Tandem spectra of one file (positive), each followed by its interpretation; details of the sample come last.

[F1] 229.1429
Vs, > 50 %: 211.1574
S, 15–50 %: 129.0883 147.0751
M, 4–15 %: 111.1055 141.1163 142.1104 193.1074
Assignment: Ion formula probably C12H21O4+. A better scan would help confirm this. Some main peaks are unassigned, so the spectrum may be mixed. RT = 5.7 min

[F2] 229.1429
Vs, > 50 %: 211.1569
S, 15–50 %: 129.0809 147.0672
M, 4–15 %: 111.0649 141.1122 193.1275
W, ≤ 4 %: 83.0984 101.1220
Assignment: Ion formula probably C12H21O4+. A better scan would help confirm this. Some main peaks are unassigned, so the spectrum may be mixed. RT = 7.3 min

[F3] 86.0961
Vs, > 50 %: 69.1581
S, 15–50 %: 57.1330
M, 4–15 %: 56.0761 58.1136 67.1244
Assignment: Ion formula probably C5H12N+. A better scan would help confirm this. Some main peaks are unassigned, so the spectrum may be mixed. RT = 4.9 min

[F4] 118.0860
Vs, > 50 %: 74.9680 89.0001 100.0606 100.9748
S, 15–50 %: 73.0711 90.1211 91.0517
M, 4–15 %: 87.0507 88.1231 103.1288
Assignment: Ion formula probably C5H12NO2+. Some main peaks are unassigned, so the spectrum may be mixed. RT = 6.5 min

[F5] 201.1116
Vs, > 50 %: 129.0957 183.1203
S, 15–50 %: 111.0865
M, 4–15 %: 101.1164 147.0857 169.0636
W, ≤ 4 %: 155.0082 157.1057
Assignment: Ion formula probably C10H17O4+. A better scan would help confirm this. Some main peaks are unassigned, so the spectrum may be mixed. RT = 7.0 min

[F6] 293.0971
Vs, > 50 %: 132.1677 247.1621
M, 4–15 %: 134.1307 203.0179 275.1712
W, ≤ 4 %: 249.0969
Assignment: Reads as metal adduct ion. A better scan would help confirm this. RT = 3.7 min

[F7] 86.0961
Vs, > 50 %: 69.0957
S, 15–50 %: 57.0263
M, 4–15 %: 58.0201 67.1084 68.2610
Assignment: Ion formula probably C5H12N+. Some main peaks are unassigned, so the spectrum may be mixed. RT = 5.0 min

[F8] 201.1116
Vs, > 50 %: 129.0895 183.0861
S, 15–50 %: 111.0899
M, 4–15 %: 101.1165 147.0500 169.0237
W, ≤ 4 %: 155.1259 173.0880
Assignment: Ion formula probably C10H17O4+. A better scan would help confirm this. Some main peaks are unassigned, so the spectrum may be mixed. RT = 5.4 min

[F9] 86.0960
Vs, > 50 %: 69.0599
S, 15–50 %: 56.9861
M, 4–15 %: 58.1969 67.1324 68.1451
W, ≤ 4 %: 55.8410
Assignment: Ion formula probably C5H12N+. A better scan would help confirm this. Some main peaks are unassigned, so the spectrum may be mixed. RT = 5.0 min

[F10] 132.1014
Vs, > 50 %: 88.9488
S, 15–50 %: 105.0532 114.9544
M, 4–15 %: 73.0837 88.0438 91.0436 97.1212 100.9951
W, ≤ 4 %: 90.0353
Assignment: Ion formula probably C6H14NO2+. A better scan would help confirm this. Some main peaks are unassigned, so the spectrum may be mixed. RT = 4.8 min

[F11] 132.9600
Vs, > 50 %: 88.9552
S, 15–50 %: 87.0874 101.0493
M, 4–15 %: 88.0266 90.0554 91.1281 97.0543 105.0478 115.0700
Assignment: Reads as inorganic or metal-containing ion. A better scan would help confirm this. RT = 7.8 min

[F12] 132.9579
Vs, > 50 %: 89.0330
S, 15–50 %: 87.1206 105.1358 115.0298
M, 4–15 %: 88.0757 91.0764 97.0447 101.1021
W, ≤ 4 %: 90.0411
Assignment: Reads as inorganic or metal-containing ion. A better scan would help confirm this. RT = 6.1 min

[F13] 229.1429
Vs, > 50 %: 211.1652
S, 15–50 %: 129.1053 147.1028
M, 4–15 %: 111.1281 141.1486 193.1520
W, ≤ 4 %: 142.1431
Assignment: Ion formula probably C12H21O4+. A better scan would help confirm this. Some main peaks are unassigned, so the spectrum may be mixed. RT = 6.5 min

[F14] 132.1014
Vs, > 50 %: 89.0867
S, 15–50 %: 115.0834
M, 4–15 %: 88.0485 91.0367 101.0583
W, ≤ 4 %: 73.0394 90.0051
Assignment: Ion formula probably C6H14NO2+. A better scan would help confirm this. Some main peaks are unassigned, so the spectrum may be mixed. RT = 4.4 min

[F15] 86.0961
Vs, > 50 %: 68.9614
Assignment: Ion formula probably C5H12N+. Some main peaks are unassigned, so the spectrum may be mixed. RT = 4.9 min

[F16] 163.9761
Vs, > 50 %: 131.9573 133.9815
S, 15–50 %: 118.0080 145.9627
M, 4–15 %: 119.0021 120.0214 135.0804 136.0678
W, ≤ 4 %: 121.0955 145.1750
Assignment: Reads as iron adduct ion (FeC3H8O4+). A better scan would help confirm this. RT = 6.6 min

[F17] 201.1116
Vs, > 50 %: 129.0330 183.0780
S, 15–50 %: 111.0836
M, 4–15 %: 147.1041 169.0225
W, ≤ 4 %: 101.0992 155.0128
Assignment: Ion formula probably C10H17O4+. A better scan would help confirm this. Some main peaks are unassigned, so the spectrum may be mixed. RT = 6.2 min

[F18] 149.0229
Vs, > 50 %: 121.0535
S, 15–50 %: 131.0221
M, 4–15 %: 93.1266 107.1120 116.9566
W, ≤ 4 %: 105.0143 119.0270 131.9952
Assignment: Ion formula probably C8H5O3+. A better scan would help confirm this. Some main peaks are unassigned, so the spectrum may be mixed. RT = 4.3 min

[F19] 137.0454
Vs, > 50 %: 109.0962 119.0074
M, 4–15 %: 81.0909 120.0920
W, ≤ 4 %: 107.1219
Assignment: Ion formula probably C4H9O5+. A better scan would help confirm this. Some main peaks are unassigned, so the spectrum may be mixed. RT = 4.0 min

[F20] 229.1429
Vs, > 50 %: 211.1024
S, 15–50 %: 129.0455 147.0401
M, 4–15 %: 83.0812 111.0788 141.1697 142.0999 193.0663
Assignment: Ion formula probably C12H21O4+. A better scan would help confirm this. Some main peaks are unassigned, so the spectrum may be mixed. RT = 6.2 min

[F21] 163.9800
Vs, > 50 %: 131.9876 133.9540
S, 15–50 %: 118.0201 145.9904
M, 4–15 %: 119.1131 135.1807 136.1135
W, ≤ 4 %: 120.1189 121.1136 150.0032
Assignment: Reads as inorganic or metal-containing ion. A better scan would help confirm this. RT = 7.1 min

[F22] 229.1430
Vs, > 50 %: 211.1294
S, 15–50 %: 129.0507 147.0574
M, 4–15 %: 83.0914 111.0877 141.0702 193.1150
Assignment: C12H21O4+; most likely C12H20O4 as [M+H]+. No structure assigned. RT = 7.8 min

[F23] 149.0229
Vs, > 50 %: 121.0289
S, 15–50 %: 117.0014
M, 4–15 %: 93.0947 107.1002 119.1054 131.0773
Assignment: Ion formula probably C8H5O3+. RT = 7.8 min.
Peak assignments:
121.0289: C7H5O2+

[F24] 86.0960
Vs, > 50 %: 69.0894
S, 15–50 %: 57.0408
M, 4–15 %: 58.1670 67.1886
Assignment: Ion formula probably C5H12N+. A better scan would help confirm this. Some main peaks are unassigned, so the spectrum may be mixed. RT = 4.7 min

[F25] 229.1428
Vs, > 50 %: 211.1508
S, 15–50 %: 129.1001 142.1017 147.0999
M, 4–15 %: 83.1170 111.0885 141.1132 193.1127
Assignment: Ion formula probably C12H21O4+. A better scan would help confirm this. Some main peaks are unassigned, so the spectrum may be mixed. RT = 4.3 min

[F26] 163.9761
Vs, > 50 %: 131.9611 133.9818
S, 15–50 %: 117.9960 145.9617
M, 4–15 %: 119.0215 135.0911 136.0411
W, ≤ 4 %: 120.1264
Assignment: Reads as inorganic or metal-containing ion. A better scan would help confirm this. RT = 7.3 min

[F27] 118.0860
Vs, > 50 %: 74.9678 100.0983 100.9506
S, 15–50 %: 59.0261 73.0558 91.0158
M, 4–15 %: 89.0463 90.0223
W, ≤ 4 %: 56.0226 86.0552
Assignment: Ion formula C5H12NO2+; adduct and structure open. A better scan would help confirm this. Some main peaks are unassigned, so the spectrum may be mixed. RT = 6.0 min

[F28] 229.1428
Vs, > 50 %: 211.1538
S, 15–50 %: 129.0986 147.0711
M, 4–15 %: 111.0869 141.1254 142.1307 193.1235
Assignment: Ion formula probably C12H21O4+. A better scan would help confirm this. Some main peaks are unassigned, so the spectrum may be mixed. RT = 4.6 min

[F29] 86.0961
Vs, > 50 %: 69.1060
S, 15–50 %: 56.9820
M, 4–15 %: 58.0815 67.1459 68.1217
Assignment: Ion formula probably C5H12N+. A better scan would help confirm this. Some main peaks are unassigned, so the spectrum may be mixed. RT = 5.0 min

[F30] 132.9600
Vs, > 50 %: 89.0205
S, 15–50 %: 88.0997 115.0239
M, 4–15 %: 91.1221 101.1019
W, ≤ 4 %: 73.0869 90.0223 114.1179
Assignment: Reads as inorganic or metal-containing ion. A better scan would help confirm this. RT = 5.4 min

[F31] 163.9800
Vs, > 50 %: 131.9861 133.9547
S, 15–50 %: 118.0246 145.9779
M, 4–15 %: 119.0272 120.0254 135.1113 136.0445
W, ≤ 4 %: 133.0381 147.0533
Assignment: Reads as inorganic or metal-containing ion. A better scan would help confirm this. RT = 6.5 min

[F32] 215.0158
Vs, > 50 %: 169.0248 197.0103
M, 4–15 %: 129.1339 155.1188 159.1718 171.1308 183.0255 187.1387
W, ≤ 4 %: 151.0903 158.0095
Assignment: Ion formula C6H8NaO7+; adduct and structure open. A better scan would help confirm this. Some main peaks are unassigned, so the spectrum may be mixed. RT = 3.7 min

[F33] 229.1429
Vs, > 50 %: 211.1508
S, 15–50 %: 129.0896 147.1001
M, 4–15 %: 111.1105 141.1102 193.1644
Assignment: Ion formula probably C12H21O4+. A better scan would help confirm this. Some main peaks are unassigned, so the spectrum may be mixed. RT = 5.3 min

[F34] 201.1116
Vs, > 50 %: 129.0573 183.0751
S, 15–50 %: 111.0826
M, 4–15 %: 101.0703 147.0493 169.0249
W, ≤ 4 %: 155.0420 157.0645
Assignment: Ion formula probably C10H17O4+. A better scan would help confirm this. Some main peaks are unassigned, so the spectrum may be mixed. RT = 6.6 min

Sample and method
Source: Homo sapiens
Mass spectrometer: LTQ Orbitrap Velos (Thermo Scientific)
Study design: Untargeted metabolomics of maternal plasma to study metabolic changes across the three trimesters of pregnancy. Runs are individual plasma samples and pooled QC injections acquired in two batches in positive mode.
Material: maternal plasma
Project: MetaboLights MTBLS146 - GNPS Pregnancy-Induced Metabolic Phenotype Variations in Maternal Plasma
